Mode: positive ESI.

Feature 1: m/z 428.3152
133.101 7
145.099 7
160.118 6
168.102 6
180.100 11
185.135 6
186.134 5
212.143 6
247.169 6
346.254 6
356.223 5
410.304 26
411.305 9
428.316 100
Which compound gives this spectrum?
Best ion formula, uncertain: C27H42NO3+. Eluted at 409 s.

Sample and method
Listed for the study as a whole: Homo sapiens, Rattus norvegicus
Acquired on: maXis
Preparation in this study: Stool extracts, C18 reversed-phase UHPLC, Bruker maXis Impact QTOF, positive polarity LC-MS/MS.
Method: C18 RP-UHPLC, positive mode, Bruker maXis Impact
Material: stool
Dataset: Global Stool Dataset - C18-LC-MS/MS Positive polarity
Keywords: Stool
